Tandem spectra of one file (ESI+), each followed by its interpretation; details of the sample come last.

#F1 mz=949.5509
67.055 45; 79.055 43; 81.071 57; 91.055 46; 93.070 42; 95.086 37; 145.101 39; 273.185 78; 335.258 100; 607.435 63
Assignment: Fragments with one fitting formula: 145.101 C11H13+, 95.086 C7H11+, 93.070 C7H9+, 91.055 C7H7+. Often a marker: 91.055 (benzyl or tropylium); isomers are possible. Energy setting: 27.5.

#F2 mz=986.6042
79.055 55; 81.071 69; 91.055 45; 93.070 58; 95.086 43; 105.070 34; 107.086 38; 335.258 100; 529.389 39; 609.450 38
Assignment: Fragments with one fitting formula: 107.086 C8H11+, 105.070 C8H9+, 95.086 C7H11+, 93.070 C7H9+, 91.055 C7H7+. Often a marker: 91.055 (benzyl or tropylium); isomers are possible. Energy setting: 27.5.

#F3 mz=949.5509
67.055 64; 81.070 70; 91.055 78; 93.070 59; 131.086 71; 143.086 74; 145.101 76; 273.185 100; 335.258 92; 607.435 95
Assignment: Fragments with one fitting formula: 145.101 C11H13+, 143.086 C11H11+, 131.086 C10H11+, 93.070 C7H9+, 91.055 C7H7+, 81.070 C6H9+. Often a marker: 91.055 (benzyl or tropylium); isomers are possible. Energy setting: 27.5.

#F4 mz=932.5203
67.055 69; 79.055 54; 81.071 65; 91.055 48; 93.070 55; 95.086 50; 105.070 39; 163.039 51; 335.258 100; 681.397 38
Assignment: Fragments with one fitting formula: 105.070 C8H9+, 95.086 C7H11+, 93.070 C7H9+, 91.055 C7H7+. Often a marker: 91.055 (benzyl or tropylium); isomers are possible. Energy setting: 27.5.

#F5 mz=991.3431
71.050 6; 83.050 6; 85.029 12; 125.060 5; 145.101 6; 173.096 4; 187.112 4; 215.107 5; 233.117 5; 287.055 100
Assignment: Fragments with one fitting formula: 145.101 C11H13+, 85.029 C4H5O2+, 83.050 C5H7O+. Energy setting: 27.5.

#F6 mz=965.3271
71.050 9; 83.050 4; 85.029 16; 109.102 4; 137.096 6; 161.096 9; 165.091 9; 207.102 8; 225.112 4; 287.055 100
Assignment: Fragments with one fitting formula: 137.096 C9H13O+, 85.029 C4H5O2+. Energy setting: 27.5.

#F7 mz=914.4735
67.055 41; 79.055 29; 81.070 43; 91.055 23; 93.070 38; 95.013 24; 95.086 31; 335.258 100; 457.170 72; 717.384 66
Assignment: Ion formula probably C45H72NO18+. Energy setting: 27.5.
Peak assignments: 67.055 C5H7+ | 79.055 C6H7+ | 81.070 C6H9+ | 91.055 C7H7+ | 93.070 C7H9+ | 95.013 C5H3O2+ | 95.086 C7H11+ | 335.258 C21H35O3+ | 457.170 C21H29O11+ | 717.384 C39H57O12+

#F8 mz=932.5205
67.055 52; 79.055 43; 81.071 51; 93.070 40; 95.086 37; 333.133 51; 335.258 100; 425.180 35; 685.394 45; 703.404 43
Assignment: Fragments with one fitting formula: 95.086 C7H11+, 93.070 C7H9+. Energy setting: 27.5.

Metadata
Study organism: Sesbania cannabina
Mass spectrometer: Q Exactive
Title: Reference metabolome of Sesbania cannabina, several tissues, redundant spectra removed
